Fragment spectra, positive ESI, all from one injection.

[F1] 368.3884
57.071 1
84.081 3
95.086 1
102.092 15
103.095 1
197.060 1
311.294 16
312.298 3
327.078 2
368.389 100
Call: Low-mass fragments fit 102.092 C5H12NO+, 84.081 C5H10N+. Commonly read as 84.081 (lysine or pipecolate immonium), though other structures fit. No confident formula. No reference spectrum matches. It comes off at 471 s.

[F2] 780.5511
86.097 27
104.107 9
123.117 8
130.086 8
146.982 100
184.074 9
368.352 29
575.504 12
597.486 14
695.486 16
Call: Likely formula C42H80NO8P ([M+Na]+, ion C42H80NNaO8P+). Confidence 0.80. It comes off at 472 s.
Peaks:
- 368.352 C23H46NO2+
- 146.982 C2H5NaO4P+
- 130.086 C6H12NO2+
- 104.107 C5H14NO+
- 86.097 C5H12N+

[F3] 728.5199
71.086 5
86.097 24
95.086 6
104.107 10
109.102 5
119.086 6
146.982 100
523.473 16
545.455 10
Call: Likely formula C38H76NO8P ([M+Na]+, ion C38H76NNaO8P+). Likely class: Glycerophospholipids. Confidence 0.90. It comes off at 473 s.
Peaks:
- 545.455 C33H62NaO4+
- 146.982 C2H5NaO4P+
- 119.086 C9H11+
- 109.102 C8H13+
- 104.107 C5H14NO+
- 95.086 C7H11+
- 86.097 C5H12N+
- 71.086 C5H11+

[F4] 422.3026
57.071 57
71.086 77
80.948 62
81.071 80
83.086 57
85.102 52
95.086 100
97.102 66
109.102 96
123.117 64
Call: Ion formula probably C23H45KNO3+. This ion alone may not settle the call. Confidence 0.89. It comes off at 474 s.
Peaks:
- 109.102 C8H13+
- 97.102 C7H13+
- 95.086 C7H11+
- 85.102 C6H13+
- 83.086 C6H11+
- 81.071 C6H9+
- 71.086 C5H11+
- 57.071 C4H9+

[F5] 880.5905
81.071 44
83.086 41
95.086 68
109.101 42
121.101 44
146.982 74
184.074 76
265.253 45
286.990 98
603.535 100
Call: Ion formula probably C45H87NO13P+. Confidence 0.67. It comes off at 476 s.
Peaks:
- 603.535 C39H71O4+
- 265.253 C18H33O+
- 184.074 C5H15NO4P+
- 121.101 C9H13+
- 109.101 C8H13+
- 95.086 C7H11+
- 83.086 C6H11+
- 81.071 C6H9+

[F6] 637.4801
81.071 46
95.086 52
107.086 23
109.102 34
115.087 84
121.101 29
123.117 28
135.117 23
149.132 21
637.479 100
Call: Low-mass fragments fit 149.132 C11H17+, 135.117 C10H15+, 121.101 C9H13+, 115.087 C5H11N2O+, 109.102 C8H13+, 107.086 C8H11+, 95.086 C7H11+, 81.071 C6H9+. Candidate ion formulas, none certain: C36H65N2O7+ (91% of fragment height). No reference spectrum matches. It comes off at 477 s.

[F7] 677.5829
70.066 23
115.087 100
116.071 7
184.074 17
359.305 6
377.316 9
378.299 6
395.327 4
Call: [M+H]+ of C41H76N2O5; a weak lead is CCCC=CCC=CCCCCCCCC(=O)OC(CCCCCCCCCCC)CCCCCCCC(=O)NC(CCCN)C(=O)O or something close to it. Confidence 0.53. It comes off at 477 s.
Peaks:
- 395.327 C23H43N2O3+
- 377.316 C23H41N2O2+
- 359.305 C23H39N2O+
- 184.074 C9H12O4+•
- 116.071 C5H10NO2+
- 115.087 C5H11N2O+
- 70.066 C4H8N+

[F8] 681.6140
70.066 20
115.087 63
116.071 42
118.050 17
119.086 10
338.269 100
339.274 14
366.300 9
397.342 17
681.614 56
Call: Likely formula C41H80N2O5 ([M+H]+, ion C41H81N2O5+). Likely class: Carboxylic acids and derivatives. Confidence 0.92. It comes off at 478 s.
Structure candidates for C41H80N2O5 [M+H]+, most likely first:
- 5-amino-2-(8-icosanoyloxyhexadecanoylamino)pentanoic acid, CCCCCCCCCCCCCCCCCCCC(=O)OC(CCCCCCCC)CCCCCCC(=O)NC(CCCN)C(=O)O 0.13
- CCCCCCCCCCCCCCCCCC(=O)OC(CCCCCCCCC)CCCCCCCC(=O)NC(CCCN)C(=O)O 0.10
- CCCCCCCCCCCCCCCCCC(=O)OC(CCCCCCCCCCCCCCC)CC(=O)NC(CCCN)C(=O)O 0.05
- CCCCCCCCCCCCCCCCCCCCC(=O)OC(CCCCCCC)CCCCCCC(=O)NC(CCCN)C(=O)O 0.05
- not listed 0.67
Peaks:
- 681.614 C41H81N2O5+ precursor
- 397.342 C23H45N2O3+
- 366.300 C22H40NO3+
- 338.269 C20H36NO3+
- 119.086 C9H11+
- 118.050 C4H8NO3+
- 116.071 C5H10NO2+
- 115.087 C5H11N2O+
- 70.066 C4H8N+

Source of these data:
Organism: Mus musculus
Mass spectrometer: Q Exactive Plus
Material: cells
Strain: Neuro-2a
Treatment: imidacloprid
Dataset: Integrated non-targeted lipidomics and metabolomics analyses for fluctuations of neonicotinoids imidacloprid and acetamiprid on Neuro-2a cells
